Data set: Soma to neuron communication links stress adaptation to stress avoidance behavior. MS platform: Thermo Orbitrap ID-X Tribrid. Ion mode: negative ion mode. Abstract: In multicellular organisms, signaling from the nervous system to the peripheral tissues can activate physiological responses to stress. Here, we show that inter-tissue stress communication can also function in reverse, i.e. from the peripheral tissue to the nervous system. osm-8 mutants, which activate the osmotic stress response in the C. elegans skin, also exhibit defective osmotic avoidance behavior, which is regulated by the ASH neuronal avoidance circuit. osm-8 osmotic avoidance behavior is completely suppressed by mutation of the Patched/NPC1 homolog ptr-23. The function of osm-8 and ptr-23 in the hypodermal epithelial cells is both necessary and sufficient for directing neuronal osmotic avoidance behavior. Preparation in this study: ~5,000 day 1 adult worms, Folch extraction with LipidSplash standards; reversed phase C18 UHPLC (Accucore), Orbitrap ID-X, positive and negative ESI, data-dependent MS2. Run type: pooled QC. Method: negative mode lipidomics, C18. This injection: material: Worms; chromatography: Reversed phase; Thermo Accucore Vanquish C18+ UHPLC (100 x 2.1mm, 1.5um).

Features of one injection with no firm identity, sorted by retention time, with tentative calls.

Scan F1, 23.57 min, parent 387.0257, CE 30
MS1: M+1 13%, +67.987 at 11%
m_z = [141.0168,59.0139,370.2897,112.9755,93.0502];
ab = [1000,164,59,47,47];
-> Reads as salt cluster ion (C10H15O10Na4-). (p = 0.83)

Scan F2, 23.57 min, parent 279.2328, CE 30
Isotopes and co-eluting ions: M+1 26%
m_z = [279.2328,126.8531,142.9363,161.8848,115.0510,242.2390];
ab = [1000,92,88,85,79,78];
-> The ion is C18H31O2-. A better scan would help confirm this.

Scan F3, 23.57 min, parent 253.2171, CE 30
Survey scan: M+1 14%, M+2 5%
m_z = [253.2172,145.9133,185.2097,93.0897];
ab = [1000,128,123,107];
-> The ion is C16H29O2-. A better scan would help confirm this.

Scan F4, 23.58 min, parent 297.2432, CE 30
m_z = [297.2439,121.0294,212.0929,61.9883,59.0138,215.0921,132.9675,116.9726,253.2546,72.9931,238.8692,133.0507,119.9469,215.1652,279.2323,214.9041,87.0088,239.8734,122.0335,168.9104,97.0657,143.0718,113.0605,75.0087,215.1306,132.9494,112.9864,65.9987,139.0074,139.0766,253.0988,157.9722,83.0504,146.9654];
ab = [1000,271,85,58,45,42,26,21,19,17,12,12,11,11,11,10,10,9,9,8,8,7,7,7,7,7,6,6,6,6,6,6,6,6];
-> The ion is C18H33O3-. The spectrum may be mixed.

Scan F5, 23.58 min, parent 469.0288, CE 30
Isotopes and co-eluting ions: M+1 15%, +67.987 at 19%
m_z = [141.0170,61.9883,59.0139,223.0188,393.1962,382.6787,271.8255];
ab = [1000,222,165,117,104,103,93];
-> Reads as salt cluster ion (C12H18O12Na5-). (p = 0.92)

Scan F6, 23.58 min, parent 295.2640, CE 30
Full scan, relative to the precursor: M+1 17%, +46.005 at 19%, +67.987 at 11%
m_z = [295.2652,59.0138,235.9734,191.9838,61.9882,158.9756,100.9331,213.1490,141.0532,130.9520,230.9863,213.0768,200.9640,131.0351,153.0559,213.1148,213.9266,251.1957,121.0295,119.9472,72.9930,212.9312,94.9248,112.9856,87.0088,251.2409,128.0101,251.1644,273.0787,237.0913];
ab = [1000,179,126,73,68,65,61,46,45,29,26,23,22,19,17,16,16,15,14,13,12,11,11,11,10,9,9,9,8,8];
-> Tentative composition C19H35O2-.

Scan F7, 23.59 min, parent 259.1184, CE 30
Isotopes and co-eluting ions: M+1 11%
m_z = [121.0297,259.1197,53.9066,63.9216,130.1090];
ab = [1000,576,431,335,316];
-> Tentative composition C12H19O6-.

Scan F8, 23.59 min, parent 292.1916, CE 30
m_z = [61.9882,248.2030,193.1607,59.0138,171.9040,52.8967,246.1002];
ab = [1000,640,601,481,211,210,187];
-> Tentative composition C17H26NO3-. Another ion of the same compound would help confirm this. (p = 0.85) The spectrum may be mixed.
Assigned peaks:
  193.1607 C13H21O- (loss of C4H5NO2)
  59.0138 C2H3O2-

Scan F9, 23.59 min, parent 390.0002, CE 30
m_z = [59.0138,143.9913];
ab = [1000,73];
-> Reads as salt cluster ion (C8H12NO11Na4-). (p = 0.97) The spectrum may be mixed.

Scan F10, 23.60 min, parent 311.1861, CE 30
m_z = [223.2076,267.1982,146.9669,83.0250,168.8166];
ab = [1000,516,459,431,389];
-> The ion is C17H27O5-. The spectrum may be mixed.

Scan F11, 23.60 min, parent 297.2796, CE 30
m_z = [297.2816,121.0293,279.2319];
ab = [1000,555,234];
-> Tentative composition C19H37O2-. A better scan would help confirm this. The spectrum may be mixed.

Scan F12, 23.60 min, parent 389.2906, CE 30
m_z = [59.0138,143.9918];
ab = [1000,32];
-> Tentative composition C21H41O6-. (p = 0.87) The spectrum may be mixed.
Assigned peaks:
  59.0138 C2H3O2-

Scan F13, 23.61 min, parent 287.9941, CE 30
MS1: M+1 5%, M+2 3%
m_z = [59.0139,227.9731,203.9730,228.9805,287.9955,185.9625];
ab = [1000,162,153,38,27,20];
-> Tentative formulas, best first: C8H8N3O5P2- (score 0.70, explains 100%). If right, neutral C8H9N3O5P2, [M-H]-. Assuming C8H8N3O5P2-: main product ions: 227.9731 C6H4N3O3P2-, 203.9730 C4H4N3O3P2-, 59.0139 C2H3O2-. Mass differences fit C2H4O2 to 227.9731.

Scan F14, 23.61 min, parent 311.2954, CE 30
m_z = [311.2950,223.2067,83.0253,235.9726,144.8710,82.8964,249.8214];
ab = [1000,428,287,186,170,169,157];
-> The ion is C20H39O2-. The spectrum may be mixed.

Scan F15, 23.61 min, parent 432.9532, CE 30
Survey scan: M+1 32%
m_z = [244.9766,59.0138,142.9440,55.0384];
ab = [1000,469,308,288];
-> Reads as inorganic or metal-containing ion. A better scan would help confirm this. (p = 0.78)

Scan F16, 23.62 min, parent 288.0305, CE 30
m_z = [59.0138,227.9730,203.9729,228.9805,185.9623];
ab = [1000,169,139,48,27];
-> Tentative formulas, best first: C7H15NO7PS- (score 0.11, explains 90%). The spectrum may be mixed.
